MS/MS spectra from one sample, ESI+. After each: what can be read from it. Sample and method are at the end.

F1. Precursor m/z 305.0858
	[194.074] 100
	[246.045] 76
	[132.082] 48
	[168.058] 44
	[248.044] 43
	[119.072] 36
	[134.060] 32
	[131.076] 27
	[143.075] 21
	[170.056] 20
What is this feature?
Ion formula probably C13H19Cl2N2O2+. Estimated probability 0.52. RT 3.6 min.
Peak assignments: 134.060 C8H8NO+ loss of C5H11Cl2NO; 168.058 C9H11ClN+ loss of C4H8ClNO2; 194.074 C11H13ClN+ loss of C2H6ClNO2; 246.045 C11H14Cl2NO+ loss of C2H5NO
Candidates for C13H18Cl2N2O2 [M+H]+, with the chance of each: Melphalan, NC(Cc1ccc(N(CCCl)CCCl)cc1)C(=O)O 44%; NC=C(Cc1ccc(N(CCCl)CCCl)cc1)OO 4%; something else 52%

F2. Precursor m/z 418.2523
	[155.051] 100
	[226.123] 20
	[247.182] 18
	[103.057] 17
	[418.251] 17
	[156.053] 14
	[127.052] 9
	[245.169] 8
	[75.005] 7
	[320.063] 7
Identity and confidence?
Ion formula probably C26H32N3O2+. This scan alone may not settle the call. Some main peaks are unassigned, so the spectrum may be mixed. RT 4.1 min.

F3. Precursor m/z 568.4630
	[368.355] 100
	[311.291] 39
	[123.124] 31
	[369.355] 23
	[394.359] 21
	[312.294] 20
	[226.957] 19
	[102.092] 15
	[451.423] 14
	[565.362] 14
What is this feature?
Ion formula probably C33H62NO6+. This scan alone may not settle the call. RT 6.5 min.

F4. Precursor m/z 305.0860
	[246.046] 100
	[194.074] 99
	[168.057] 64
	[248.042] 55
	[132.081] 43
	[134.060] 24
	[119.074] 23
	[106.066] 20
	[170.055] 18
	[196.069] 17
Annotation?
Ion formula probably C13H19Cl2N2O2+. Estimated probability 0.52. RT 3.7 min.
Peak assignments: 106.066 C7H8N+ loss of C6H11Cl2NO2; 132.081 C9H10N+ loss of C4H9Cl2NO2; 134.060 C8H8NO+ loss of C5H11Cl2NO; 168.057 C9H11ClN+ loss of C4H8ClNO2; 194.074 C11H13ClN+ loss of C2H6ClNO2; 246.046 C11H14Cl2NO+ loss of C2H5NO
Candidates for C13H18Cl2N2O2 [M+H]+, with the chance of each: Melphalan, NC(Cc1ccc(N(CCCl)CCCl)cc1)C(=O)O 44%; NC=C(Cc1ccc(N(CCCl)CCCl)cc1)OO 4%; something else 52%

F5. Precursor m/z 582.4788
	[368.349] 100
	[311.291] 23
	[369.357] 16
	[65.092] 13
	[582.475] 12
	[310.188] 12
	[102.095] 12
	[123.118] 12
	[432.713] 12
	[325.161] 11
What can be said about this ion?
Ion formula probably C34H64NO6+. This scan alone may not settle the call. Estimated probability 0.69. RT 6.8 min.
Peak assignments: 123.118 C9H15+; 311.291 C20H39O2+; 368.349 C23H46NO2+; 582.475 C34H64NO6+ (precursor)

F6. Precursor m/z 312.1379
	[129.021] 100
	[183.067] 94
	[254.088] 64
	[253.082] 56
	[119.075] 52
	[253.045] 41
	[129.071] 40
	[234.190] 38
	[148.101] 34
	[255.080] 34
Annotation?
Likely 5-(N,N-Hexamethylene)amiloride, N=C(N)NC(=O)c1nc(Cl)c(N2CCCCCC2)nc1N (C12H18ClN7O, [M+H]+). Estimated probability 0.84. RT 4.0 min.
Peak assignments: 183.067 C9H12ClN2+ loss of C3H7N5O; 253.082 C11H14ClN4O+ (piece *C(=O)c1nc(Cl)c(N2CCCCCC2)nc1N); 254.088 C9H13ClN7+ loss of C3H6O
Candidates for C12H18ClN7O [M+H]+, with the chance of each: 5-(N,N-Hexamethylene)amiloride, N=C(N)NC(=O)c1nc(Cl)c(N2CCCCCC2)nc1N 84%; something else 16%

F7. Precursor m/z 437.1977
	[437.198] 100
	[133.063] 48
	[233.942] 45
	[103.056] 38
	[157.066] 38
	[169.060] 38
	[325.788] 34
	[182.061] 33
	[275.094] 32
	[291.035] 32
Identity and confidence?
Ion formula probably C24H30NaO6+. This ion alone may not settle the call. Some main peaks are unassigned, so the spectrum may be mixed. RT 5.5 min.

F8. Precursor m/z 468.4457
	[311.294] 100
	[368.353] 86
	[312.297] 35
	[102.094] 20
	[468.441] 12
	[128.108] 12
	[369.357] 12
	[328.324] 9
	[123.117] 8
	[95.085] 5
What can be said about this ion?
Tentatively CCCCCCCCCCCCCCCCCC(=O)OCCN1C(C)(C)CC(O)CC1(C)C or a related isomer (C29H57NO3, [M+H]+). Likely class: Fatty Acyls. Estimated probability 0.60. RT 6.4 min.
Peak assignments: 95.085 C7H11+; 123.117 C9H15+; 128.108 C7H14NO+; 311.294 C20H39O2+ loss of C9H19NO; 328.324 C20H42NO2+ loss of C9H16O; 368.353 C23H46NO2+ loss of C6H12O; 468.441 C29H58NO3+ (precursor)
Candidates for C29H57NO3 [M+H]+, with the chance of each: CCCCCCCCCCCCCCCCCC(=O)OCCN1C(C)(C)CC(O)CC1(C)C 60%; something else 40%

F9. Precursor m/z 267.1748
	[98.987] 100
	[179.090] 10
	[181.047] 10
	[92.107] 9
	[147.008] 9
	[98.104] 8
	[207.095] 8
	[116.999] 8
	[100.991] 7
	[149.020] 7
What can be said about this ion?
Ion formula probably C12H28O4P+. This scan alone may not settle the call. Some main peaks are unassigned, so the spectrum may be mixed. RT 5.7 min.

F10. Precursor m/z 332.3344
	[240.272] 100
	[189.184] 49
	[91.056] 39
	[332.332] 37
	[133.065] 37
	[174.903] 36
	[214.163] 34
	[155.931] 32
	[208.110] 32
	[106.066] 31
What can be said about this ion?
Ion formula probably C23H42N+. This scan alone may not settle the call. Some main peaks are unassigned, so the spectrum may be mixed. RT 5.9 min.

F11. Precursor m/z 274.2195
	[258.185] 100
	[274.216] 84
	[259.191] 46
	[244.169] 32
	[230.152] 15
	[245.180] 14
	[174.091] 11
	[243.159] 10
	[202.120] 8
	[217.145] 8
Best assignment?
Ion formula probably C18H28NO+. This scan alone may not settle the call. Estimated probability 0.80. RT 7.0 min.
Peak assignments: 174.091 C11H12NO+ loss of C7H16; 202.120 C13H16NO+ loss of C5H12; 230.152 C15H20NO+ loss of C3H8; 244.169 C16H22NO+ loss of C2H6; 258.185 C17H24NO+ loss of CH4; 274.216 C18H28NO+ (precursor)
Candidates for C18H27NO [M+H]+, with the chance of each: 5,7-ditert-butyl-2-propan-2-yl-1,3-benzoxazole, CC(C)c1nc2cc(C(C)(C)C)cc(C(C)(C)C)c2o1 20%; CC(C)(C)c1cc(C2=NCCC2)cc(C(C)(C)C)c1O (in silico) 9%; something else 71%

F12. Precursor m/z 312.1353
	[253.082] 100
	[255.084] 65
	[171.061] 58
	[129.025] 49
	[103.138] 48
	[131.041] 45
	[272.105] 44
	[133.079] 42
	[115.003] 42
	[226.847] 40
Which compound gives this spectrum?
[M+H]+ of C12H18ClN7O; best candidate, uncertain: 5-(N,N-Hexamethylene)amiloride, N=C(N)NC(=O)c1nc(Cl)c(N2CCCCCC2)nc1N. Some main peaks are unassigned, so the spectrum may be mixed. RT 4.0 min.

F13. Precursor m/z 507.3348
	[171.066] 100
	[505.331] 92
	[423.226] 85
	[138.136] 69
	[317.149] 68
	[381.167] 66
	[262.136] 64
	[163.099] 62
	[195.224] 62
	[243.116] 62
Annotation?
Ion formula probably C29H47O7+. This scan alone may not settle the call. RT 6.2 min.

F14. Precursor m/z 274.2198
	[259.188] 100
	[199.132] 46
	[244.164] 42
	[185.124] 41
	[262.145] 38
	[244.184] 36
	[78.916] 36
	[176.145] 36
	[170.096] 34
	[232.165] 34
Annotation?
Ion formula probably C18H28NO+. This scan alone may not settle the call. Some main peaks are unassigned, so the spectrum may be mixed. RT 7.1 min.

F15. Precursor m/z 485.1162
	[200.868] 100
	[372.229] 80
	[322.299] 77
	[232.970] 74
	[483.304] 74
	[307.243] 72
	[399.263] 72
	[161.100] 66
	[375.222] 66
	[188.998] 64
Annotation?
Ion formula probably C23H21F3N2NaO3S+. This ion alone may not settle the call. Some main peaks are unassigned, so the spectrum may be mixed. RT 6.7 min.

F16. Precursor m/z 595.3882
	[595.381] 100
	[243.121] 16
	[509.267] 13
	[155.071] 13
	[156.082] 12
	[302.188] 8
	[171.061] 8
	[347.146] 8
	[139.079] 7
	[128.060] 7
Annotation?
Ion formula probably C33H55O9+. This scan alone may not settle the call. RT 6.2 min.

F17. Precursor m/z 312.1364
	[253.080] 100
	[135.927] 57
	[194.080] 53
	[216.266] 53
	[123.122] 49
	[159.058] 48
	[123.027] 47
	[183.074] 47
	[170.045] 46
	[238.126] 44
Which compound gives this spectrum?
Likely 5-(N,N-Hexamethylene)amiloride, N=C(N)NC(=O)c1nc(Cl)c(N2CCCCCC2)nc1N (C12H18ClN7O, [M+H]+). Likely class: Diazines. Estimated probability 0.84. RT 3.9 min.
Candidates for C12H18ClN7O [M+H]+, with the chance of each: 5-(N,N-Hexamethylene)amiloride, N=C(N)NC(=O)c1nc(Cl)c(N2CCCCCC2)nc1N 84%; something else 16%

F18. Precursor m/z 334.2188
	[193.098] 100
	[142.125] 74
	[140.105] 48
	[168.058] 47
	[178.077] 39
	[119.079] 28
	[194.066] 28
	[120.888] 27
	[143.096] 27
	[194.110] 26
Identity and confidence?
Ion formula probably C23H28NO+. Some main peaks are unassigned, so the spectrum may be mixed. RT 4.4 min.

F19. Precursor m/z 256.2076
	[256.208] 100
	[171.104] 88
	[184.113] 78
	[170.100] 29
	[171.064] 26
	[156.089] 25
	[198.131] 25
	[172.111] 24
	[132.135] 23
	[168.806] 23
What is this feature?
Ion formula probably C18H26N+. This scan alone may not settle the call. Some main peaks are unassigned, so the spectrum may be mixed. RT 5.5 min.

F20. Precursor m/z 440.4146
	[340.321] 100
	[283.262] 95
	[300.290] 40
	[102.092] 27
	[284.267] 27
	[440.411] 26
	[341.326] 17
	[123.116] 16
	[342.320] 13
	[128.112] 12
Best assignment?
Likely formula C27H53NO3 ([M+H]+, ion C27H54NO3+). This scan alone may not settle the call. Estimated probability 0.71. RT 6.0 min.
Peak assignments: 102.092 C5H12NO+; 123.116 C9H15+; 283.262 C18H35O2+ loss of C9H19NO; 300.290 C18H38NO2+ loss of C9H16O; 340.321 C21H42NO2+ loss of C6H12O; 440.411 C27H54NO3+ (precursor)
Candidates for C27H53NO3 [M+H]+, with the chance of each: CCCCCCCCCCCCCCCC(=O)OCCN1C(C)(C)CC(O)CC1(C)C (in silico) 15%; something else 85%

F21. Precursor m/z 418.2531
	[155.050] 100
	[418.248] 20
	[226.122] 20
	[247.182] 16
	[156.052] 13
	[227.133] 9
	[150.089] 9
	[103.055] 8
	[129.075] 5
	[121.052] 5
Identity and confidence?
Likely COc1ccccc1N1CCN(CCCCNC(=O)c2ccc3ccccc3c2)CC1 (C26H31N3O2, [M+H]+). This scan alone may not settle the call. Estimated probability 0.71. RT 4.1 min.
Peak assignments: 103.055 C8H7+; 150.089 C9H12NO+; 155.050 C11H7O+ (piece *C(=O)c1ccc2ccccc2c1); 226.122 C15H16NO+ (piece *CCCCNC(=O)c1ccc2ccccc2c1); 247.182 C15H23N2O+ (piece *CCCCN1CCN(c2ccccc2OC)CC1); 418.248 C26H32N3O2+ (precursor)
Candidates for C26H31N3O2 [M+H]+, with the chance of each: COc1ccccc1N1CCN(CCCCNC(=O)c2ccc3ccccc3c2)CC1 71%; something else 29%

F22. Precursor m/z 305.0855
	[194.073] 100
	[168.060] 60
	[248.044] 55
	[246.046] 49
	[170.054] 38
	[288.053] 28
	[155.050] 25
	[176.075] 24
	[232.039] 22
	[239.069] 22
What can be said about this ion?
[M+H]+ of C13H18Cl2N2O2; best candidate, uncertain: Melphalan, NC(Cc1ccc(N(CCCl)CCCl)cc1)C(=O)O. Estimated probability 0.58. RT 3.6 min.
Peak assignments: 155.050 C11H7O+ loss of C2H12Cl2N2O; 194.073 C11H13ClN+ loss of C2H6ClNO2; 239.069 C9H17Cl2N2O+ loss of C4H2O; 246.046 C11H14Cl2NO+ loss of C2H5NO; 288.053 C13H16Cl2NO2+ loss of NH3
Candidates for C13H18Cl2N2O2 [M+H]+, with the chance of each: Melphalan, NC(Cc1ccc(N(CCCl)CCCl)cc1)C(=O)O 58%; Metamelfalan, NC(Cc1cccc(N(CCCl)CCCl)c1)C(=O)O 4%; something else 38%

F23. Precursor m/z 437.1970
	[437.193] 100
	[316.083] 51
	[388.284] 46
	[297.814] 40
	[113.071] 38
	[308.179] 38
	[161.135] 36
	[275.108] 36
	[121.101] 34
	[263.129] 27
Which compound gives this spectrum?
Ion formula probably C24H30NaO6+. This ion alone may not settle the call. Some main peaks are unassigned, so the spectrum may be mixed. RT 5.5 min.

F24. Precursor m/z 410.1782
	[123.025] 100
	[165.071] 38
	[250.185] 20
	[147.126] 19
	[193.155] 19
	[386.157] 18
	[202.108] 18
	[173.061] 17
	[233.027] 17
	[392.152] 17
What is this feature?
[M+H]+ of C22H23F4NO2; best candidate, uncertain: Trifluperidol, O=C(CCCN1CCC(O)(c2cccc(C(F)(F)F)c2)CC1)c1ccc(F)cc1. Estimated probability 0.58. RT 4.5 min.
Peak assignments: 173.061 C11H9O2+
Candidates for C22H23F4NO2 [M+H]+, with the chance of each: Trifluperidol, O=C(CCCN1CCC(O)(c2cccc(C(F)(F)F)c2)CC1)c1ccc(F)cc1 58%; something else 42%

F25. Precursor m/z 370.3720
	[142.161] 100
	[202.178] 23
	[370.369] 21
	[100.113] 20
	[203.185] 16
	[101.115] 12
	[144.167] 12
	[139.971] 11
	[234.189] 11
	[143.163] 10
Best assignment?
Ion formula probably C23H48NO2+. This scan alone may not settle the call. Some main peaks are unassigned, so the spectrum may be mixed. RT 6.0 min.

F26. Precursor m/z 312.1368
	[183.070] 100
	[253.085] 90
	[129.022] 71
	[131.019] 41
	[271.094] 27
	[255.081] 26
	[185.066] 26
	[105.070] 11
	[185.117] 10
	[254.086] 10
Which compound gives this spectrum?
[M+H]+ of C12H18ClN7O; best candidate, uncertain: 5-(N,N-Hexamethylene)amiloride, N=C(N)NC(=O)c1nc(Cl)c(N2CCCCCC2)nc1N. Likely class: Diazines. Estimated probability 0.58. RT 4.1 min.
Peak assignments: 129.022 C5H6ClN2+ loss of C7H13N5O; 183.070 C9H12ClN2+ loss of C3H7N5O; 253.085 C11H14ClN4O+ loss of CH5N3
Candidates for C12H18ClN7O [M+H]+, with the chance of each: 5-(N,N-Hexamethylene)amiloride, N=C(N)NC(=O)c1nc(Cl)c(N2CCCCCC2)nc1N 58%; something else 42%

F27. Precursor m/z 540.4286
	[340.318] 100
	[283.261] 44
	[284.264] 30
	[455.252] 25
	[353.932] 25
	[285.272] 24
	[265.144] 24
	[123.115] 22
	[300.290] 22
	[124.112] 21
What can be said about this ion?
Ion formula probably C31H58NO6+. This scan alone may not settle the call. Some main peaks are unassigned, so the spectrum may be mixed. RT 6.1 min.

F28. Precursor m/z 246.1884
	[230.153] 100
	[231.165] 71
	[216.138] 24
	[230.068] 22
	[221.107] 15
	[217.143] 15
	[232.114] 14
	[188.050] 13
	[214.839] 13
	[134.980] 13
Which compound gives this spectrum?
Ion formula probably C16H24NO+. This scan alone may not settle the call. Some main peaks are unassigned, so the spectrum may be mixed. RT 6.5 min.

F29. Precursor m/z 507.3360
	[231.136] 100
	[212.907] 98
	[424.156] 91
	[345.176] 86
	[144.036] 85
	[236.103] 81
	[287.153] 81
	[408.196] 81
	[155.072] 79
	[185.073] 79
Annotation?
Ion formula probably C29H47O7+. This scan alone may not settle the call. RT 6.2 min.

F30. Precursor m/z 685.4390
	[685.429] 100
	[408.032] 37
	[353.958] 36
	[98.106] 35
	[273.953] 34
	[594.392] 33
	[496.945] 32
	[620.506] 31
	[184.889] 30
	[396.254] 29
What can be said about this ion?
The ion is C42H63NaO4P+. This ion alone may not settle the call. Some main peaks are unassigned, so the spectrum may be mixed. RT 7.0 min.

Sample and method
MS platform: maXis
Preparation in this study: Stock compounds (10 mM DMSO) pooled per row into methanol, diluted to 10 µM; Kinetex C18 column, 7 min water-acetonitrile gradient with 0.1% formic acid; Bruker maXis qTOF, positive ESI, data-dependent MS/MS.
Sample: extract: methanol; run type: standard; dose: 10 µM
Study: NIH Pharmacologically Active Library
